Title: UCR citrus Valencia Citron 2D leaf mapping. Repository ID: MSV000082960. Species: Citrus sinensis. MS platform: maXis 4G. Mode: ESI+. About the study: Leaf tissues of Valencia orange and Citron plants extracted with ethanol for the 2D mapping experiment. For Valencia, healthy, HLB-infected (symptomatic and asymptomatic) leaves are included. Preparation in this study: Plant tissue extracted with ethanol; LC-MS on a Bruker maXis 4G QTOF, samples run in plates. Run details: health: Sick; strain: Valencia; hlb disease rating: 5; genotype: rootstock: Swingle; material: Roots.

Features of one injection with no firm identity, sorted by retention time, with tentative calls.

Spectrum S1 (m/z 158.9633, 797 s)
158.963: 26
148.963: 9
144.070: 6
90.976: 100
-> Likely salt cluster ion: C2H2O4Na3+. A better scan would help confirm this. Estimated probability 0.95.

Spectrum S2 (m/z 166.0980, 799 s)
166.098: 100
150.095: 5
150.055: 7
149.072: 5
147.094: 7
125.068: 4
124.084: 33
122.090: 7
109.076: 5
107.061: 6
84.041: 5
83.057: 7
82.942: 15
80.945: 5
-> Ion formula probably C8H12N3O+. A better scan would help confirm this.

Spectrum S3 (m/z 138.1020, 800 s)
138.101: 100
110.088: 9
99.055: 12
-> Ion formula C7H12N3+; adduct and structure open. A better scan would help confirm this.

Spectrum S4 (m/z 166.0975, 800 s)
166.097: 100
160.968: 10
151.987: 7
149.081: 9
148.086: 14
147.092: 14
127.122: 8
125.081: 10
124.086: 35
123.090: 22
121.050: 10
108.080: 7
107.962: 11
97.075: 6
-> Ion formula C8H12N3O+; adduct and structure open. A better scan would help confirm this.

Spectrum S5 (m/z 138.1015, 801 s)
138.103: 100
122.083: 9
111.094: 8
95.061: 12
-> Likely formula C7H11N3 ([M+H]+, ion C7H12N3+). A better scan would help confirm this. Estimated probability 0.72.
Peak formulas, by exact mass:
- 95.061 C5H7N2+
- 138.103 C7H12N3+ precursor
Candidates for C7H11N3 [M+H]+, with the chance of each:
- Isaxonine, CC(C)Nc1ncccn1 35%
- something else 65%

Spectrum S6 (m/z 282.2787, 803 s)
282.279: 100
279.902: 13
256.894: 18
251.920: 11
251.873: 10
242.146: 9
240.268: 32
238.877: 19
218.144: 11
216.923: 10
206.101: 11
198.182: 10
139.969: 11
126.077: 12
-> Ion formula C18H36NO+; adduct and structure open. A better scan would help confirm this.

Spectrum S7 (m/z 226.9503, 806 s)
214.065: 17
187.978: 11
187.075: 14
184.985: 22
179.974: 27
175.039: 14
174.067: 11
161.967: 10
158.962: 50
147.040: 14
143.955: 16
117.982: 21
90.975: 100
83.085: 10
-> Reads as inorganic or metal-containing ion. A better scan would help confirm this. Estimated probability 0.77.

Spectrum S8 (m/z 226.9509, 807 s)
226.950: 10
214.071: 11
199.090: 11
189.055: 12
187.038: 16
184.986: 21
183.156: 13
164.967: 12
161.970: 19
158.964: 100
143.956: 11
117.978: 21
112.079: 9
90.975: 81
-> Reads as inorganic or metal-containing ion. A better scan would help confirm this. Estimated probability 0.78.

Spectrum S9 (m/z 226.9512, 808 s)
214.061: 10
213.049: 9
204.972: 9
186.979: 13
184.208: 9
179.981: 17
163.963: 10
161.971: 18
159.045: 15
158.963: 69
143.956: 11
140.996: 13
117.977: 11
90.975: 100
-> Reads as inorganic or metal-containing ion. A better scan would help confirm this. Estimated probability 0.78.

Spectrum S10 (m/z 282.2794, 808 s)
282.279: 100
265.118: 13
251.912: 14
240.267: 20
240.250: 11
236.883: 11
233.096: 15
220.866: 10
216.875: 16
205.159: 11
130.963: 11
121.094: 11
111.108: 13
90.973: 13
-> Ion formula probably C18H36NO+.

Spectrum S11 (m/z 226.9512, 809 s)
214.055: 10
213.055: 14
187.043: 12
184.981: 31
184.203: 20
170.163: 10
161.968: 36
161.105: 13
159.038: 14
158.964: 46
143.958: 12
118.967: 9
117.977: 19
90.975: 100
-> Reads as inorganic or metal-containing ion. Estimated probability 0.80.

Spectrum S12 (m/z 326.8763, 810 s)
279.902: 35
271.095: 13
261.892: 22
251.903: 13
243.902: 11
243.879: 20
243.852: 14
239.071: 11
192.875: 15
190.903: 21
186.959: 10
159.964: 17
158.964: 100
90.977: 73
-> Reads as inorganic or metal-containing ion. A better scan would help confirm this. Estimated probability 0.76.

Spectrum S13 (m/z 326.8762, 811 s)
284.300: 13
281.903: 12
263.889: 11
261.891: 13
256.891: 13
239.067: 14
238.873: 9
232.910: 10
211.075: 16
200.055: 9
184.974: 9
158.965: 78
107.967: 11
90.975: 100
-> Reads as inorganic or metal-containing ion. A better scan would help confirm this. Estimated probability 0.78.

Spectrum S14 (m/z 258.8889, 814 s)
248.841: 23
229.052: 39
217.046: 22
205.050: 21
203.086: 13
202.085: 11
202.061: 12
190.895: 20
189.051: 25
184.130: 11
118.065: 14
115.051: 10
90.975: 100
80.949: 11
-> Reads as inorganic or metal-containing ion. A better scan would help confirm this. Estimated probability 0.73.

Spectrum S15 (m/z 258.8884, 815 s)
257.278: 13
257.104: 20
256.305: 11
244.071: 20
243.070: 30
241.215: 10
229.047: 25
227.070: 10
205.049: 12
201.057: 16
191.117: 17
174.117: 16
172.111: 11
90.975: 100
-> Reads as inorganic or metal-containing ion. A better scan would help confirm this. Estimated probability 0.64.

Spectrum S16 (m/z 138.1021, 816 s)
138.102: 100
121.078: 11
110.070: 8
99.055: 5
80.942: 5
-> Likely formula C7H11N3 ([M+H]+, ion C7H12N3+).

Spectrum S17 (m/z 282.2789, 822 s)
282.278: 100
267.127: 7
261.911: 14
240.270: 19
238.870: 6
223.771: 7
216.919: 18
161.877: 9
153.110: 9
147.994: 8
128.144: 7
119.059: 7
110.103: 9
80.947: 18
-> Ion formula probably C18H36NO+. A better scan would help confirm this.

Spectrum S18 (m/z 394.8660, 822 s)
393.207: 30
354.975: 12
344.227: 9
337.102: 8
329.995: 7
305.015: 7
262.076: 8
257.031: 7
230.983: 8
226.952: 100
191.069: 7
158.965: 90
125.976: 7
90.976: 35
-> Reads as inorganic or metal-containing ion. Estimated probability 0.80.

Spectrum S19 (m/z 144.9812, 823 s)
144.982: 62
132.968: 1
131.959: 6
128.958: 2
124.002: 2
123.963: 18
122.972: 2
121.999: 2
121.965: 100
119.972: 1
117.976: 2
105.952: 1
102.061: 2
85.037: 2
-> Reads as inorganic or metal-containing ion. Estimated probability 0.80.

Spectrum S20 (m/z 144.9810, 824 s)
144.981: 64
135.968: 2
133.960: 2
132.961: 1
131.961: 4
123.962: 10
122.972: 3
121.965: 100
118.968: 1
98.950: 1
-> Reads as inorganic or metal-containing ion. Estimated probability 0.80.

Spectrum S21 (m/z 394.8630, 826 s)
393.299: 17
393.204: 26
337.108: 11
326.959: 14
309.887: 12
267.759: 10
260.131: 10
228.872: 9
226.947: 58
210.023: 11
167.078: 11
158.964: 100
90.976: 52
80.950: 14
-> Likely salt cluster ion: C3H7O8Cl2Na5K+. A better scan would help confirm this. Estimated probability 0.94.

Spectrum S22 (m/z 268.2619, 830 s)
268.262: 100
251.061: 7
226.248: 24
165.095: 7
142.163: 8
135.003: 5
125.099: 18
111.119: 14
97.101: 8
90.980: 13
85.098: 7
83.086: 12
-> Ion formula probably C17H34NO+. A better scan would help confirm this.

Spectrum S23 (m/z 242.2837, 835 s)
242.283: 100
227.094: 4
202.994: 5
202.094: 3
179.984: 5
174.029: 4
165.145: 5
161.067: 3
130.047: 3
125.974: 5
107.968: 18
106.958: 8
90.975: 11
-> Ion formula probably C16H36N+.

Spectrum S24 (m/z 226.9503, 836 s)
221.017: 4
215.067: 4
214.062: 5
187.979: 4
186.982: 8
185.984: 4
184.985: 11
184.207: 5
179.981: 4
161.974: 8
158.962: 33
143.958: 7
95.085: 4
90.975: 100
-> Reads as inorganic or metal-containing ion. Estimated probability 0.80.

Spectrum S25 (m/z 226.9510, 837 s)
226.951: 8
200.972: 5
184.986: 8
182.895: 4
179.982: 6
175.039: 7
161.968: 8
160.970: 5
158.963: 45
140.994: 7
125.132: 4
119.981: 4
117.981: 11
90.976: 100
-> Reads as inorganic or metal-containing ion. Estimated probability 0.80.

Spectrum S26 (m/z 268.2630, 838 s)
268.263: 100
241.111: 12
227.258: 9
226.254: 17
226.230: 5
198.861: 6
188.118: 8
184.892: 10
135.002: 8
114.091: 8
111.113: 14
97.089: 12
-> Ion formula C17H34NO+; adduct and structure open. A better scan would help confirm this.

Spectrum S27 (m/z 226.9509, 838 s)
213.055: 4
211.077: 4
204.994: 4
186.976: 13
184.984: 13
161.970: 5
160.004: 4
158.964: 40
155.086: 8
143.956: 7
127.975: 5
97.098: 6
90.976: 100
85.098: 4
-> Reads as inorganic or metal-containing ion. Estimated probability 0.80.

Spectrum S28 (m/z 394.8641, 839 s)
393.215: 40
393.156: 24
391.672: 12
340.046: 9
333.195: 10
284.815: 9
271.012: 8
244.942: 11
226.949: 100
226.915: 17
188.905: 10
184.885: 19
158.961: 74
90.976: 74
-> Reads as inorganic or metal-containing ion. Estimated probability 0.80.

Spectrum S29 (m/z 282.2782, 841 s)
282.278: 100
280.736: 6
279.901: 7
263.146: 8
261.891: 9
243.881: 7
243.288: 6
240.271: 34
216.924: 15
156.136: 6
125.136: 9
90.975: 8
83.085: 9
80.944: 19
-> Ion formula probably C18H36NO+.
